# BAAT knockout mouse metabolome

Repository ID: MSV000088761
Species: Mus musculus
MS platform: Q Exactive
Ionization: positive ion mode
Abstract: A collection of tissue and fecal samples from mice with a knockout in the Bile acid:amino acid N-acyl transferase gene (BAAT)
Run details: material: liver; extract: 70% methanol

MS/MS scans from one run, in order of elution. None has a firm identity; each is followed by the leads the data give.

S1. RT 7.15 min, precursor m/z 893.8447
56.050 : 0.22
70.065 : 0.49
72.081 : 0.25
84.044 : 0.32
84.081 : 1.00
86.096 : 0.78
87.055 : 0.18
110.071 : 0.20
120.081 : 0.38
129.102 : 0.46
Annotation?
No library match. No confident formula. By mass alone: 110.071 C5H8N3+, 87.055 C3H7N2O+, 86.096 C5H12N+, 84.081 C5H10N+, 84.044 C4H6NO+, 72.081 C4H10N+, 70.065 C4H8N+, 56.050 C3H6N+. Often a marker: 110.071 (histidine immonium), 86.096 (leucine or isoleucine immonium), 84.081 (lysine or pipecolate immonium); isomers are possible.

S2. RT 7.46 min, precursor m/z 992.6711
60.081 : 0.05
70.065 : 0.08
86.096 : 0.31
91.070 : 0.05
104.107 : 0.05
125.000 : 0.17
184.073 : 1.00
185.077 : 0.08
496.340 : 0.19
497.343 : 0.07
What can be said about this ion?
Best ion formula, uncertain: C48H101N2O14P2+. What was isolated is the M+1 isotope of that ion.

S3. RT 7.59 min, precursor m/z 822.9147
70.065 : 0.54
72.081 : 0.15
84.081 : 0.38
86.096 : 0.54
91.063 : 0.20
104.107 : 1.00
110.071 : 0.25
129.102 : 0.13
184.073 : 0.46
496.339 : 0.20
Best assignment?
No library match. No confident formula. By mass alone: 110.071 C5H8N3+, 104.107 C5H14NO+, 86.096 C5H12N+, 84.081 C5H10N+, 72.081 C4H10N+, 70.065 C4H8N+. Often a marker: 110.071 (histidine immonium), 104.107 (choline), 84.081 (lysine or pipecolate immonium); isomers are possible.

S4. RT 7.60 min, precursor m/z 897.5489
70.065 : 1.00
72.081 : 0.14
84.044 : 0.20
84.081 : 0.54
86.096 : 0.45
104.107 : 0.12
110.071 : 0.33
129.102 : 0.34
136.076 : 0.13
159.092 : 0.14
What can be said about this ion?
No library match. No confident formula. By mass alone: 159.092 C10H11N2+, 110.071 C5H8N3+, 104.107 C5H14NO+, 86.096 C5H12N+, 84.081 C5H10N+, 84.044 C4H6NO+, 72.081 C4H10N+, 70.065 C4H8N+. Often a marker: 110.071 (histidine immonium), 86.096 (leucine or isoleucine immonium), 84.081 (lysine or pipecolate immonium); isomers are possible.

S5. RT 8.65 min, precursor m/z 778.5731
57.034 : 0.33 = C3H5O+
57.070 : 0.88 = C4H9+
71.085 : 0.72 = C5H11+
79.054 : 0.09 = C6H7+
81.070 : 0.09 = C6H9+
85.101 : 0.42 = C6H13+
99.117 : 0.08 = C7H15+
105.069 : 0.07 = C8H9+
184.073 : 0.08 = C5H15NO4P+
637.555 : 1.00 = C43H73O3+ (loss of C2H8NO4P)
What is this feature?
Best ion formula, uncertain: C45H81NO7P+.
